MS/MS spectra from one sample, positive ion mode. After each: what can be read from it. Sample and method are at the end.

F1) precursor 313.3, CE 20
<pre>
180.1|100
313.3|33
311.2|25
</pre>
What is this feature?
Best ion formula, uncertain: C19H37O3+. Possibly formed in the source. Observed at 400 s.

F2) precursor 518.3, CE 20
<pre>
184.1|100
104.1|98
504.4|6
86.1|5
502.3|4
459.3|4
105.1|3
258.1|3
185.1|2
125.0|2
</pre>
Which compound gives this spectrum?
C26H49NO7P+; most likely C26H48NO7P as [M+H]+. No structure assigned. Likely class: Glycerophospholipids. Observed at 391 s.

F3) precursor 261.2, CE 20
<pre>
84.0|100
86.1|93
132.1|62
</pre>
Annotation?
Best ion formula, uncertain: C10H21N4O4+. The call may need more than this one scan. Observed at 512 s.

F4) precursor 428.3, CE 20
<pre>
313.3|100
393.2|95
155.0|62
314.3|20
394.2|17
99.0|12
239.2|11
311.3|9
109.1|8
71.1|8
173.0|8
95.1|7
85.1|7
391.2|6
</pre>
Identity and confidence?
Best ion formula, uncertain: C19H43NO7P+. Another ion of the same compound would help confirm this. Observed at 461 s.

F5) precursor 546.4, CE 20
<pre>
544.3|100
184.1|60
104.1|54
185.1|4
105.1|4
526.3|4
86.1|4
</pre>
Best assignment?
The ion is C26H54NNaO7P+. Another ion of the same compound would help confirm this. Observed at 355 s.

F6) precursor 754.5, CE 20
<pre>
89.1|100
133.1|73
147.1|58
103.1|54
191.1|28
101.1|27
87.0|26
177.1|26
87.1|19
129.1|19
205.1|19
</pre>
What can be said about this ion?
Best ion formula, uncertain: C40H78NNaO8P+. The call may need more than this one scan. The spectrum may be mixed. Observed at 302 s.

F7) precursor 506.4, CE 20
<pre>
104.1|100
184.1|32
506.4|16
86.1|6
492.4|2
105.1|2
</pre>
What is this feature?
Best ion formula, uncertain: C26H53NO6P+. Another ion of the same compound would help confirm this. Observed at 395 s.

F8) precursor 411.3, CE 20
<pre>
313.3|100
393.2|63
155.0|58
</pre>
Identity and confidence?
Best ion formula, uncertain: C19H40O7P+. This scan alone may not settle the call. Observed at 437 s.

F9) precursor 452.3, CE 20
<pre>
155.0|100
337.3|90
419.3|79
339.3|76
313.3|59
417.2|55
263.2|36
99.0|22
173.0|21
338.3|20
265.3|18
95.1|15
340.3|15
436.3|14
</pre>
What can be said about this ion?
Best ion formula, uncertain: C21H43NO7P+. Another ion of the same compound would help confirm this. Observed at 350 s.

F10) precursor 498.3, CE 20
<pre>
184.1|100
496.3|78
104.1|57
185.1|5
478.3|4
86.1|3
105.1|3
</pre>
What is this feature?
Best ion formula, uncertain: C24H51NO7P+. The selected precursor is its M+2 isotope peak. Observed at 371 s.

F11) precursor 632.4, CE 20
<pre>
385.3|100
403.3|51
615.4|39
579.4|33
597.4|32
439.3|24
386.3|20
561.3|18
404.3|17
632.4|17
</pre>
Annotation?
Best ion formula, uncertain: C32H58NO11+. Another ion of the same compound would help confirm this. Observed at 364 s.

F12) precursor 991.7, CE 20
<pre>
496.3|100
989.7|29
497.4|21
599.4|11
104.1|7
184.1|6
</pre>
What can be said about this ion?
Best ion formula, uncertain: C48H101N2O14P2+. Observed at 372 s.

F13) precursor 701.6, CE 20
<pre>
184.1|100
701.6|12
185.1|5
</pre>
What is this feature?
C39H78N2O6P+; most likely C39H77N2O6P as [M+H]+. No structure assigned. This scan alone may not settle the call. Observed at 473 s.

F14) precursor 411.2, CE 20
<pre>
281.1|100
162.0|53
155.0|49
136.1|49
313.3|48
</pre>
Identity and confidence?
Best ion formula, uncertain: C19H40O7P+. Observed at 472 s.

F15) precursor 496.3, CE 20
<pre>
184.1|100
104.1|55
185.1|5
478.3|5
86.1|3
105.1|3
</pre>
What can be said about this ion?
The ion is C24H51NO7P+. Observed at 294 s.

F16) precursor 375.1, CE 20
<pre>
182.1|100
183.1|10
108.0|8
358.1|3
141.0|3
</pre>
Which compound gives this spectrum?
Tentatively COc1cc(NC(C)=O)ccc1OC1OC(C(=O)O)C(O)C(O)C1O or a related isomer (C15H19NO9, [M+NH4]+). Likely class: Organooxygen compounds. Observed at 450 s.
Structure candidates for C15H19NO9 [M+NH4]+, most likely first: COc1cc(NC(C)=O)ccc1OC1OC(C(=O)O)C(O)C(O)C1O (0.63); COc1ccc(NC(C)=O)cc1OC1OC(C(=O)O)C(O)C(O)C1O (in silico) (0.05); not listed (0.32)

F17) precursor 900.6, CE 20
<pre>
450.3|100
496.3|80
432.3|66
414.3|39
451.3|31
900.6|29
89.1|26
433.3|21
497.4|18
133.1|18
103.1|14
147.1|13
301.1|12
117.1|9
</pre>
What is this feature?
The ion is C52H87N2O10+. The selected precursor is its M+1 isotope peak. The spectrum may be mixed. Observed at 317 s.

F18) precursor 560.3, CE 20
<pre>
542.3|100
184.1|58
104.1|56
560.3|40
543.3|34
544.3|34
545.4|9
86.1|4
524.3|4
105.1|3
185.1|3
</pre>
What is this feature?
The ion is C28H51NO8P+. Observed at 340 s.

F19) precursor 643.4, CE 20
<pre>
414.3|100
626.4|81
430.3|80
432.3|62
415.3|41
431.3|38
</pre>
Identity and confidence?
C32H55N2O11+; most likely C32H51NO11 as [M+NH4]+. No structure assigned. Likely class: Steroids and steroid derivatives. This scan alone may not settle the call. Observed at 426 s.
Structure candidates for C32H51NO11 [M+NH4]+, most likely first: Glycochenodeoxycholic acid 3-glucuronide, CC(CCC(=O)NCC(=O)O)C1CCC2C3C(O)CC4CC(OC5OC(C(=O)O)C(O)C(O)C5O)CCC4(C)C3CCC12C (0.36); not listed (0.64)

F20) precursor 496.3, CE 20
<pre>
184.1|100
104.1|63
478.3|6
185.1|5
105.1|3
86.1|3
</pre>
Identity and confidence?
The ion is C24H51NO7P+. Observed at 321 s.

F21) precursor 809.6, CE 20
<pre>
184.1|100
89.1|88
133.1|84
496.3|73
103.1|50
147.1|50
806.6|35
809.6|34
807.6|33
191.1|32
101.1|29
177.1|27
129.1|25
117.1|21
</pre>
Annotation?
Best ion formula, uncertain: C45H82N2O8P+. The spectrum may be mixed. Observed at 330 s.

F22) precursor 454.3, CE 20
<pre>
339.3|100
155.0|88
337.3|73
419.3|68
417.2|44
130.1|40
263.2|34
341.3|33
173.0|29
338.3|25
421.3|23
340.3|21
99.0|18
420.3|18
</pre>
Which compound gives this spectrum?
Best ion formula, uncertain: C21H45NO7P+. This scan alone may not settle the call. Observed at 512 s.

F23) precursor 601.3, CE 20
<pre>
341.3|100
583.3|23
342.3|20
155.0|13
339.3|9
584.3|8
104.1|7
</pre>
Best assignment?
The ion is C27H54O12P+. Observed at 347 s.

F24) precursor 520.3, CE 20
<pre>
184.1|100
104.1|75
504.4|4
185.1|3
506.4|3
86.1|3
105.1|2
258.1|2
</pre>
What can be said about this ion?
Best ion formula, uncertain: C26H49NO7P+. The selected precursor is its M+2 isotope peak. Observed at 371 s.

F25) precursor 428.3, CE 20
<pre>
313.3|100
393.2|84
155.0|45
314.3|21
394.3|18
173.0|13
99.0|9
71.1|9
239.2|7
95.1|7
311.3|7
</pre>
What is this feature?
The ion is C19H43NO7P+. Observed at 505 s.

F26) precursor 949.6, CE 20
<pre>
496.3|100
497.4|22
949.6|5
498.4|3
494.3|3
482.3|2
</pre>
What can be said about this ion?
Best ion formula, uncertain: C52H89N2O13+. Another ion of the same compound would help confirm this. Observed at 343 s.

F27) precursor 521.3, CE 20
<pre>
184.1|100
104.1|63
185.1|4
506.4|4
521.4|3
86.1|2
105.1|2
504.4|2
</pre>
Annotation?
Best ion formula, uncertain: C26H51NO7P+. The selected precursor is its M+1 isotope peak. Observed at 354 s.

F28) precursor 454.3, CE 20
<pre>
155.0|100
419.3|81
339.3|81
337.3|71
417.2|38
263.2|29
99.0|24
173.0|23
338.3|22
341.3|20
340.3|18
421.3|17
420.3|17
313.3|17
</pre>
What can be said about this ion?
Best ion formula, uncertain: C21H45NO7P+. Another ion of the same compound would help confirm this. Observed at 373 s.

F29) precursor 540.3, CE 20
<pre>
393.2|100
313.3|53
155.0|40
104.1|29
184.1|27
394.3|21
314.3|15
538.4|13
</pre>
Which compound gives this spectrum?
Best ion formula, uncertain: C26H48NNaO7P+. Another ion of the same compound would help confirm this. Observed at 460 s.

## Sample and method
Sample origin: Homo sapiens
Acquired on: Bruker Impact II QqTOF
Preparation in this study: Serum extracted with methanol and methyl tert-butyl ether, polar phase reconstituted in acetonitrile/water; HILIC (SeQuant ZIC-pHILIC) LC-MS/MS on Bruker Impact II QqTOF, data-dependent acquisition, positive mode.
Sample: method: HILIC; SeQuant ZIC-pHILIC Column; Bruker Impact II QqTOF; material: serum; clinical group: compensated NAFLD-related cirrhosis; chromatography: HILIC; SeQuant ZIC-pHILIC Column
Data set: Cirrhosis-related metabolomics study
